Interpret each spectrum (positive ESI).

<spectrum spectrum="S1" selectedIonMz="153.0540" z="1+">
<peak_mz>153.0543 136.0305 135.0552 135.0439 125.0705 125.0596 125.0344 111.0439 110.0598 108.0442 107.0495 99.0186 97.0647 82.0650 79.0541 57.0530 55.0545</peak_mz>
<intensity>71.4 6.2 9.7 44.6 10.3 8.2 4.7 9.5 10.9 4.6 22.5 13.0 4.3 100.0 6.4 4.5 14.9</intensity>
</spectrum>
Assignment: Ion C8H9O3+, likely [M+H]+ of C8H8O3; structure open. It comes off at 164 s.

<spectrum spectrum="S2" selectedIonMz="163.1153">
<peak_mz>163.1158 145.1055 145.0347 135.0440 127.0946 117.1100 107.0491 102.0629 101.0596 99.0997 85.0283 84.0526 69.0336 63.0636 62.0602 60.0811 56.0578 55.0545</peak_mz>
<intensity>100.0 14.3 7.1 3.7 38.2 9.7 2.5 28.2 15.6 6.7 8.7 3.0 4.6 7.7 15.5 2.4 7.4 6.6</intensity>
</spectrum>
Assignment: Tentative composition C7H16NO3+. What was isolated is the M+1 isotope of that ion. It comes off at 160 s.

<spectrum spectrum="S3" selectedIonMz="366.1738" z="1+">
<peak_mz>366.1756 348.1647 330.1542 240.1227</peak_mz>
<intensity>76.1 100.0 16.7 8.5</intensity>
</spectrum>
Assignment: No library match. Tentative formulas, best first: C15H28NO9+ 0.89. If right, neutral C15H27NO9, [M+H]+. If C15H28NO9+: main product ions: 348.1647 C15H26NO8+, 330.1542 C15H24NO7+, 240.1227 C12H18NO4+. Losses from the precursor: H2O to 348.1647, 2 H2O to 330.1542. It comes off at 159 s.

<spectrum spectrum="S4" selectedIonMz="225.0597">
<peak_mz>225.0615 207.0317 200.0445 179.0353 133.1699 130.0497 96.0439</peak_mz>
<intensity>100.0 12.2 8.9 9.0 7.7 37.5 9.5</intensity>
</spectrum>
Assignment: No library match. No formula scored well. Small ions: 130.0497 C5H8NO3+, 96.0439 C5H6NO+. It comes off at 151 s.

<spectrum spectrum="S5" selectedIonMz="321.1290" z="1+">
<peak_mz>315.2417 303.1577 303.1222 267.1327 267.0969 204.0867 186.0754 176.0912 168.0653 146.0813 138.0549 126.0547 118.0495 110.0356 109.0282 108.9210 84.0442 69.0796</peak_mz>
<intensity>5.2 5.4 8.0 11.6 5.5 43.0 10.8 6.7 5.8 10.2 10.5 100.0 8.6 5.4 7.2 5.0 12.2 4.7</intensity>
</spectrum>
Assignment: Tentative composition C12H21N2O8+. It comes off at 163 s.
Annotated peaks: m/z 84.0442 C4H6NO+; m/z 109.0282 C6H5O2+; m/z 118.0495 C4H8NO3+; m/z 126.0547 C6H8NO2+; m/z 138.0549 C7H8NO2+; m/z 146.0813 C6H12NO3+; m/z 168.0653 C8H10NO3+; m/z 176.0912 C7H14NO4+; m/z 186.0754 C8H12NO4+; m/z 204.0867 C8H14NO5+; m/z 267.0969 C12H15N2O5+ (3 H2O lost)

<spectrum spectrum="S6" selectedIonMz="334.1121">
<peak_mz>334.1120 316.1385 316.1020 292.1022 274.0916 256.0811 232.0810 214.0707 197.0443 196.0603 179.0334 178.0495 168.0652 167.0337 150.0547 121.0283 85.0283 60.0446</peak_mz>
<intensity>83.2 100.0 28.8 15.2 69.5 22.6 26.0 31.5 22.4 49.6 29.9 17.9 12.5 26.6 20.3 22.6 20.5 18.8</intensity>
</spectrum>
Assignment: Composition C13H20NO9+; not identified further. It comes off at 158 s.
Annotated peaks: m/z 60.0446 C2H6NO+; m/z 85.0283 C4H5O2+; m/z 121.0283 C7H5O2+; m/z 150.0547 C8H8NO2+; m/z 167.0337 C8H7O4+; m/z 168.0652 C8H10NO3+; m/z 178.0495 C9H8NO3+; m/z 179.0334 C9H7O4+; m/z 196.0603 C9H10NO4+; m/z 197.0443 C9H9O5+; m/z 214.0707 C9H12NO5+; m/z 232.0810 C9H14NO6+; m/z 256.0811 C11H14NO6+ (C2H6O3 lost); m/z 274.0916 C11H16NO7+ (C2H4O2 lost); m/z 292.1022 C11H18NO8+ (C2H2O lost); m/z 316.1020 C13H18NO8+ (H2O lost); m/z 334.1120 C13H20NO9+ (precursor)

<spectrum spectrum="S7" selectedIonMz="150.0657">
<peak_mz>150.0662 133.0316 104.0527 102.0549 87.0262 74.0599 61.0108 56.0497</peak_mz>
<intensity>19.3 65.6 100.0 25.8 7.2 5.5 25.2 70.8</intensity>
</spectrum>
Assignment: Composition C7H8N3O+; not identified further. This scan alone may not settle the call. Much of the strong signal is not assigned to this ion. It comes off at 162 s.

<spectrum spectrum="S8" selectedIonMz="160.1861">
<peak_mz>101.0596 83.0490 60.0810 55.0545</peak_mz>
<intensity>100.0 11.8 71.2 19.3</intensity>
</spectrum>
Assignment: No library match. No formula scored well. It comes off at 158 s.

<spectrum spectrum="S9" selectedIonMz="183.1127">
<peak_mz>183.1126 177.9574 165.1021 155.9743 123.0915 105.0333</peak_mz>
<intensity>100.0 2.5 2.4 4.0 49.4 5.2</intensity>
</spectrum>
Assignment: Ion C9H15N2O2+, likely [M+H]+ of C9H14N2O2; structure open. Likely class: Azoles. It comes off at 145 s.
Annotated peaks: m/z 105.0333 C7H5O+ (C2H10N2O lost); m/z 123.0915 C7H11N2+ (C2H4O2 lost); m/z 165.1021 C9H13N2O+ (H2O lost); m/z 183.1126 C9H15N2O2+ (precursor)

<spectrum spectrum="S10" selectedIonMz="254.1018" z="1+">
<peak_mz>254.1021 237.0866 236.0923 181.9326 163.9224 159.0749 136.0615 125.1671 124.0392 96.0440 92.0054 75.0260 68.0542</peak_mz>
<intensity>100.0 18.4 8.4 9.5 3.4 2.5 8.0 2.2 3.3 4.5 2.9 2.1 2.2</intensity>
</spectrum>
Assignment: Tentative composition C12H16NO5+. This scan alone may not settle the call. It comes off at 163 s.

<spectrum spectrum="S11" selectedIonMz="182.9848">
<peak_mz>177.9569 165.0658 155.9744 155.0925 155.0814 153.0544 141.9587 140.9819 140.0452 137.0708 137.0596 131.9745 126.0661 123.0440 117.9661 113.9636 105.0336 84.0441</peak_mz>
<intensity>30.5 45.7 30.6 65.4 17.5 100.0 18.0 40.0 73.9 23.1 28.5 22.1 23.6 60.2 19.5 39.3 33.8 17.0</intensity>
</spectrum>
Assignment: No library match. No formula scored well. Losses from the precursor: HCN to 155.9744. It comes off at 165 s.

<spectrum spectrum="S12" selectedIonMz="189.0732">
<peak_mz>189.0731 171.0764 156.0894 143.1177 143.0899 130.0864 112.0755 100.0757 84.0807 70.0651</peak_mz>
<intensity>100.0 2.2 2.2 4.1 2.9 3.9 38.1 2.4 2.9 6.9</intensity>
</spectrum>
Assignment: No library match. No formula scored well. Small ions: 112.0755 C6H10NO+, 84.0807 C5H10N+, 70.0651 C4H8N+. It comes off at 149 s.

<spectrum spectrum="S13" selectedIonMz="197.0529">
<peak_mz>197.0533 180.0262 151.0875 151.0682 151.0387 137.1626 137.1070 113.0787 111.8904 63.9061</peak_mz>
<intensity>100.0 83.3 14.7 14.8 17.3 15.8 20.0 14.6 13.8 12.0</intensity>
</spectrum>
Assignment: Composition C6H10N2NaO4+; not identified further. This scan alone may not settle the call. It comes off at 141 s.

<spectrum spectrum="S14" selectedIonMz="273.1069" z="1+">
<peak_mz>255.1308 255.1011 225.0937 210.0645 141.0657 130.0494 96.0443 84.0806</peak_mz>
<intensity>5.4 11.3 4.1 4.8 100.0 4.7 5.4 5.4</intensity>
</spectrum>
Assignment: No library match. Tentative formulas, best first: C11H17N2O6+ 0.14. Losses from the precursor: C5H8O4 to 141.0657. Small ions: 141.0657 C6H9N2O2+, 96.0443 C5H6NO+, 84.0806 C5H10N+. It comes off at 157 s.

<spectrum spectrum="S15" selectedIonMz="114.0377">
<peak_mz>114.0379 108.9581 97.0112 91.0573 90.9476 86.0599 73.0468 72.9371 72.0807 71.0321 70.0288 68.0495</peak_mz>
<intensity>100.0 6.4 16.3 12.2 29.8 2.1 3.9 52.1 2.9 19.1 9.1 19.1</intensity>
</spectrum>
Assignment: Tentative composition C4H5N2O2+. What was isolated is the M+1 isotope of that ion. It comes off at 162 s.

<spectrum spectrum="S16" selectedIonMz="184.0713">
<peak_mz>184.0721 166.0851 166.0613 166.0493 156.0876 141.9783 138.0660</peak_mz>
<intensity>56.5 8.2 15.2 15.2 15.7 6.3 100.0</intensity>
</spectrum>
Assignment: Ion C7H10N3O3+, likely [M+H]+ of C7H9N3O3; structure open. This scan alone may not settle the call. It comes off at 165 s.
Annotated peaks: m/z 138.0660 C6H8N3O+ (CH2O2 lost); m/z 166.0613 C7H8N3O2+ (H2O lost); m/z 184.0721 C7H10N3O3+ (precursor)
Structure candidates for C7H9N3O3 [M+H]+, most likely first: 3-[(2-oxo-1H-pyrimidin-6-yl)amino]propanoic acid, O=C(O)CCNc1ccnc(=O)[nH]1 0.22; 3-[(6-oxo-1H-pyrimidin-2-yl)amino]propanoic acid, O=C(O)CCNc1nccc(=O)[nH]1 0.06; something else 0.72

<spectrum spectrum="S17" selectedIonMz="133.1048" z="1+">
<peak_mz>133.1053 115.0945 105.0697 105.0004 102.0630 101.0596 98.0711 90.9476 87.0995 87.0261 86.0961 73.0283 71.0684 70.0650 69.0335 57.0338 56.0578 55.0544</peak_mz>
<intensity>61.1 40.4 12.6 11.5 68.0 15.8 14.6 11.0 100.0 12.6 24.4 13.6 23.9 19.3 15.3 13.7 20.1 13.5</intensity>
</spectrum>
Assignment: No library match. No formula scored well. Losses from the precursor: H2O to 115.0945, CH5N to 102.0630, CH2O2 to 87.0995. It comes off at 160 s.

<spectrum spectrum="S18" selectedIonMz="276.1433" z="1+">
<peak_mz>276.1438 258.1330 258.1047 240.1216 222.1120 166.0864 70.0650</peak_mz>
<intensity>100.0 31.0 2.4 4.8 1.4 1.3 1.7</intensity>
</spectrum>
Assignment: Tentative composition C12H22NO6+. It comes off at 141 s.
Annotated peaks: m/z 70.0650 C4H8N+; m/z 166.0864 C9H12NO2+; m/z 222.1120 C12H16NO3+ (3 H2O lost); m/z 258.1330 C12H20NO5+ (H2O lost); m/z 276.1438 C12H22NO6+ (precursor)

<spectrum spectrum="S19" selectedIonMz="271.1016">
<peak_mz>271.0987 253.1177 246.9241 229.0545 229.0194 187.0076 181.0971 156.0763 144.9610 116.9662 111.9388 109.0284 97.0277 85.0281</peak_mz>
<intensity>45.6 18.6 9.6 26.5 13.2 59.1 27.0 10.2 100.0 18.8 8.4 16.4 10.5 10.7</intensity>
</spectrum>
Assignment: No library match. No formula scored well. Losses from the precursor: C3H6 to 229.0545. Small ions: 156.0763 C6H10N3O2+, 109.0284 C6H5O2+. It comes off at 149 s.

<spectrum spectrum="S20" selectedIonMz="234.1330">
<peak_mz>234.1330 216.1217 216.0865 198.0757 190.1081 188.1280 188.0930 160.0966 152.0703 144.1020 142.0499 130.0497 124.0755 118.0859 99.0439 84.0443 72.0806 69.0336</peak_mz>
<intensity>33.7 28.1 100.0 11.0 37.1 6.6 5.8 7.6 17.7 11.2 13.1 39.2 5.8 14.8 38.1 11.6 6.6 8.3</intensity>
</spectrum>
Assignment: Ion C10H20NO5+, likely [M+H]+ of C10H19NO5; structure open. Likely class: Carboxylic acids and derivatives. It comes off at 164 s.
Annotated peaks: m/z 69.0336 C4H5O+; m/z 72.0806 C4H10N+; m/z 84.0443 C4H6NO+; m/z 99.0439 C5H7O2+; m/z 118.0859 C5H12NO2+; m/z 124.0755 C7H10NO+; m/z 130.0497 C5H8NO3+; m/z 144.1020 C7H14NO2+ (C3H6O3 lost); m/z 152.0703 C8H10NO2+ (C2H10O3 lost); m/z 160.0966 C7H14NO3+ (C3H6O2 lost); m/z 188.1280 C9H18NO3+ (CH2O2 lost); m/z 190.1081 C8H16NO4+ (C2H4O lost); m/z 216.1217 C10H18NO4+ (H2O lost); m/z 234.1330 C10H20NO5+ (precursor)

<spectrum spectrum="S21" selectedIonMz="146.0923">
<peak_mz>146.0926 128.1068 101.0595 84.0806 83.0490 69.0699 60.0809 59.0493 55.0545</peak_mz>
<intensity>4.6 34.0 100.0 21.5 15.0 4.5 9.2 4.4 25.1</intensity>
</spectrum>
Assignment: Ion C5H12N3O2+, likely [M+H]+ of C5H11N3O2; structure open. It comes off at 160 s.

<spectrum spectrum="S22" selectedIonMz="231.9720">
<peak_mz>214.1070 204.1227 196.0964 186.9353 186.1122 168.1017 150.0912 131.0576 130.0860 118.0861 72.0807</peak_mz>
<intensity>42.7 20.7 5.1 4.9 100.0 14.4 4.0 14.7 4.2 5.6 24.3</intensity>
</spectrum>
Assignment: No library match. No formula scored well. It comes off at 164 s.

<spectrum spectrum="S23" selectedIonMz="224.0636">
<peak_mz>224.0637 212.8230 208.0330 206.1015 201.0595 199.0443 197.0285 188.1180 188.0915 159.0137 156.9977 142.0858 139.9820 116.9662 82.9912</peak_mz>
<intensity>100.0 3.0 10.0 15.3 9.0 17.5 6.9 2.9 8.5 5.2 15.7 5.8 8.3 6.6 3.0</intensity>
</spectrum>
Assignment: Composition C7H11N3NaO4+; not identified further. Another ion of the same compound would help confirm this. It comes off at 151 s.

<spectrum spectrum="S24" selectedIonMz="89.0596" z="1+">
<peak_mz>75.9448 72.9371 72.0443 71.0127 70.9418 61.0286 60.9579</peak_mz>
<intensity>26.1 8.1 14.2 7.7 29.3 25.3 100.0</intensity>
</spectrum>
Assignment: Composition C4H9O2+; not identified further. This scan alone may not settle the call. It comes off at 147 s.

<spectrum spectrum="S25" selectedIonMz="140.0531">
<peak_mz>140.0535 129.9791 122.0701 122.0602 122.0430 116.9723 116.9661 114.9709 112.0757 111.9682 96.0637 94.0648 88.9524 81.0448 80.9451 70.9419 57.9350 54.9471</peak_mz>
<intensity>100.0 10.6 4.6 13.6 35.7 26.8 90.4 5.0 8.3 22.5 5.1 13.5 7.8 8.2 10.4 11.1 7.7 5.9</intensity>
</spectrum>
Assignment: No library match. No formula scored well. Losses from the precursor: H2O to 122.0430. Small ions: 94.0648 C6H8N+. It comes off at 163 s.

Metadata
Organism: Homo sapiens
Sample metadata: extract: lyophilized; treatment: vegan diet; method: LC-MS/MS positive, data-dependent MS2 setting IE2; material: stool
Data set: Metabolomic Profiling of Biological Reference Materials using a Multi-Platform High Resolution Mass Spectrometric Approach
Keywords: Metabolomics, Biofluid
